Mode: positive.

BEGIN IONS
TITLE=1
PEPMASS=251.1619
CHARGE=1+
251.1616 100 C13H24NaO3+ (precursor)
123.0419 9 C5H8NaO2+
247.0853 9
123.0807 8 C8H11O+
91.8885 6
109.0647 6 C7H9O+
95.0491 6 C6H7O+
229.0751 5
133.1015 5 C10H13+
242.8549 5
105.0697 5 C8H9+
171.0104 5
97.0651 5 C6H9O+
235.0832 4
51.9601 4
END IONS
Ion formula C13H24NaO3+; adduct and structure open. A better scan would help confirm this. It comes off at 3.7 min.

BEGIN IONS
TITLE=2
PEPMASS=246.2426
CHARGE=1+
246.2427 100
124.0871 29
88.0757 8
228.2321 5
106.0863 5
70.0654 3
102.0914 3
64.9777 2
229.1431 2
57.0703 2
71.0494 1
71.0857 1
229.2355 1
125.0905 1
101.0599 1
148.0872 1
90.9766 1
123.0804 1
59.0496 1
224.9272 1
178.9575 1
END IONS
Ion formula C14H32NO2+; adduct and structure open. It comes off at 3.7 min.

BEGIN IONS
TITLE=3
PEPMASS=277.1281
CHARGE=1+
157.0495 100 C7H9O4+
80.9479 15
133.0497 14 C5H9O4+
129.0184 11 C5H5O4+
105.0183 8 C3H5O4+
158.0528 7
115.0391 4 C5H7O3+
91.8892 4
90.9766 4
99.0440 3
164.9302 3
171.1384 3
115.0754 3
81.0701 3
97.0648 3
109.0647 2
203.0920 2
64.9778 2
250.9169 2
160.0724 2
95.0855 2
END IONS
[M+H]+ of C12H20O7, probably Triethyl citrate, CCOC(=O)CC(O)(CC(=O)OCC)C(=O)OCC. Class: Carboxylic acids and derivatives. It comes off at 3.6 min.
Chance of each structure for C12H20O7 [M+H]+: Triethyl citrate, CCOC(=O)CC(O)(CC(=O)OCC)C(=O)OCC (0.84); other (0.16)

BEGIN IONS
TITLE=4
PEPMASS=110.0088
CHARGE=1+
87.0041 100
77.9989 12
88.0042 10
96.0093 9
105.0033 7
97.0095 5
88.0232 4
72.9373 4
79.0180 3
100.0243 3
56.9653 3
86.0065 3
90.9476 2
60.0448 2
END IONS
Probably not a sample metabolite as such: magnesium adduct ion, MgC3H4NO2+. It comes off at 3.6 min.

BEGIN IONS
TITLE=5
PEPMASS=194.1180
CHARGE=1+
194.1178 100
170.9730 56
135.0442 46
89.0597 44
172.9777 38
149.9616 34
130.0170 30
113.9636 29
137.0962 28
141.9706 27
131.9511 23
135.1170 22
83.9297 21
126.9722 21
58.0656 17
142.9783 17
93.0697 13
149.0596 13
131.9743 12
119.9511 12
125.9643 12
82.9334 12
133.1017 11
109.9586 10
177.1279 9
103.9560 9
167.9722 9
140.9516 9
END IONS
Best ion formula, uncertain: C11H16NO2+. A better scan would help confirm this. Much of the strong signal is not assigned to this ion. It comes off at 3.7 min.

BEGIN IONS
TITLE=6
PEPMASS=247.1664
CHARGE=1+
124.0871 100 C6H10N3+
125.0905 9
88.0758 8
106.0863 6
59.0495 6
228.2325 6
101.0598 6
229.1434 5
123.0805 4
64.9777 4
97.0647 3
247.1662 3 C12H19N6+ (precursor)
99.0441 3
57.0340 3
102.0914 3
71.0495 3
165.1273 3
125.0840 2
70.0654 2
109.1011 2
165.1136 2
57.0703 2
224.9267 2
147.1170 2
107.0604 2
END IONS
Best ion formula, uncertain: C12H19N6+. A better scan would help confirm this. It comes off at 3.7 min.

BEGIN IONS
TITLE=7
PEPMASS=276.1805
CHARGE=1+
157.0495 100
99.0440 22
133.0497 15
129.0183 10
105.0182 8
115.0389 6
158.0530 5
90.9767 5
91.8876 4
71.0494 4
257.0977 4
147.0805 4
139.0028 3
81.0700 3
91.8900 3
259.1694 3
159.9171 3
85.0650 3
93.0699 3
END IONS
Fragments with one fitting formula: 133.0497 C5H9O4+, 115.0389 C5H7O3+, 105.0182 C3H5O4+, 99.0440 C5H7O2+. It comes off at 3.7 min.

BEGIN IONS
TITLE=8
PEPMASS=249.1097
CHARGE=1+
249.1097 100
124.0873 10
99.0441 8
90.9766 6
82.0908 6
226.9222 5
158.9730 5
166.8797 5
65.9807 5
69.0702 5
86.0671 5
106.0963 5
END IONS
Ion formula C12H18NaO4+; adduct and structure open. A better scan would help confirm this. It comes off at 3.5 min.

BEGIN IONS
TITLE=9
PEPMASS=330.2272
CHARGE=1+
209.1173 100
295.1900 56 C17H27O4+ loss of H2O + NH3
144.1385 33
127.1119 15 C8H15O+
149.0597 13 C9H9O2+
277.1802 13 C17H25O3+ loss of 2 H2O + NH3
210.1205 12
109.1011 11 C8H13+
95.0856 11 C7H11+
123.0805 10 C8H11O+
191.1067 10
181.1228 9 C11H17O2+
155.1070 8 C9H15O2+
163.1117 7 C11H15O+
90.9766 7
93.0700 7 C7H9+
278.1830 7
295.2257 6
71.0495 6 C4H7O+
99.0443 6 C5H7O2+
296.1932 6
125.0598 6 C7H9O2+
135.1171 6 C10H15+
80.9480 6
119.0858 6 C9H11+
197.1179 5 C11H17O3+
125.0962 5 C8H13O+
97.1012 5 C7H13+
END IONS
Ion formula C17H32NO5+; adduct and structure open. It comes off at 3.6 min.

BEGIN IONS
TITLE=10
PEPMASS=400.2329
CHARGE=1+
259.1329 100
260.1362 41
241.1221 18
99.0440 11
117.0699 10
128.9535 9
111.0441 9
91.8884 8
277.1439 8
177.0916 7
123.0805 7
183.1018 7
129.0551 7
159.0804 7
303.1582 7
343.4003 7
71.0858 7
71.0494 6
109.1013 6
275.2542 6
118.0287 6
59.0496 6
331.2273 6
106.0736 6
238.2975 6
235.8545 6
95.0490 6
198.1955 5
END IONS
Best ion formula, uncertain: C20H34NO7+. A better scan would help confirm this. Much of the strong signal is not assigned to this ion. It comes off at 3.7 min.

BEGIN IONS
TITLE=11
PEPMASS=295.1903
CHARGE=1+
209.1174 100 C12H17O3+ loss of C5H10O
90.9766 84
163.1117 24 C11H15O+
158.9644 22
125.0602 21 C7H9O2+
210.1214 20
191.1072 19 C12H15O2+
95.0855 19 C7H11+
127.1123 18 C8H15O+
121.1016 16 C9H13+
123.0808 14 C8H11O+
80.9481 14
295.1887 12 C17H27O4+ (precursor)
107.0859 11 C8H11+
82.9452 11
81.0701 11 C6H9+
277.2163 10
157.0498 10 C7H9O4+
99.0441 10 C5H7O2+
99.0807 10 C6H11O+
71.0495 9 C4H7O+
155.1068 9 C9H15O2+
119.0858 9 C9H11+
181.1229 8 C11H17O2+
67.0546 8 C5H7+
93.0701 8 C7H9+
226.9520 8
125.0964 7 C8H13O+
END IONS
Ion C17H27O4+, likely [M+H]+ of C17H26O4; structure open. It comes off at 3.6 min.

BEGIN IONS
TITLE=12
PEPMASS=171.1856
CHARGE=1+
100.1120 100 C6H14N+ loss of C4H9N
142.1466 25
150.0142 14
148.9769 10
89.0709 9
88.9526 9
128.1436 9 C8H18N+ loss of C2H5N
130.9665 8
72.0446 8
171.1856 8 C10H23N2+ (precursor)
122.0193 7
101.1154 6
132.0038 5
113.1073 5 C6H13N2+ loss of C4H10
72.0809 5 C4H10N+ loss of C6H13N
95.0855 5
111.0805 5
109.1013 4
130.0081 4
86.0964 4
88.0392 3
55.0547 3
83.0855 3
148.0184 3
148.0276 3
67.0545 3
107.9504 3
107.0855 3
END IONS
Ion C10H23N2+, likely [M+H]+ of C10H22N2; structure open. It comes off at 3.7 min.
Chance of each structure for C10H22N2 [M+H]+: N,N,N',N'-tetraethylethene-1,2-diamine, CCN(C=CN(CC)CC)CC (0.17); other (0.83)

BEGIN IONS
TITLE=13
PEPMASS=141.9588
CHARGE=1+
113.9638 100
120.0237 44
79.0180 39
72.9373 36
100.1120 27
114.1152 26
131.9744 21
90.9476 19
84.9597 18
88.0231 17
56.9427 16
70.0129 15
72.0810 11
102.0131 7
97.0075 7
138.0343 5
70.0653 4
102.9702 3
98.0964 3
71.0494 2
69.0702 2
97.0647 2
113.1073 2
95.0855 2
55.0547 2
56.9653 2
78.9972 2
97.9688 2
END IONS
Probably not a sample metabolite as such: iron adduct ion, FeC3H4NO2+. It comes off at 3.7 min.

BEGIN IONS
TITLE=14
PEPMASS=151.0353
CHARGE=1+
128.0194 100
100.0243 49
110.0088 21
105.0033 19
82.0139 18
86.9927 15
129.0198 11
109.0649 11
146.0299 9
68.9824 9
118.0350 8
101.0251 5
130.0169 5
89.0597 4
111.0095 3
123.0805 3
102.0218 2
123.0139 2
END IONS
Probably not a sample metabolite as such: magnesium adduct ion, MgC5H7N2O2+. It comes off at 3.7 min.

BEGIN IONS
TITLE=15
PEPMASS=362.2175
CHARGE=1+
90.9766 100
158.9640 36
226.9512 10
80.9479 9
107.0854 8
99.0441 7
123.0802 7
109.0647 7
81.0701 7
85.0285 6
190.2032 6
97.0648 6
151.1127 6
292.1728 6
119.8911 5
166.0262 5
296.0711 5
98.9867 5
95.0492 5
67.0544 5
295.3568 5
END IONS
Ion formula C17H32NO7+; adduct and structure open. A better scan would help confirm this. Much of the strong signal is not assigned to this ion. It comes off at 3.7 min.

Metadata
Organism or sample type: Homo sapiens
Mass spectrometer: Q Exactive
Method: positive mode, Q Exactive
Clinical group: schizophrenia
Material: stool
Study: Schizophrenia and aging study
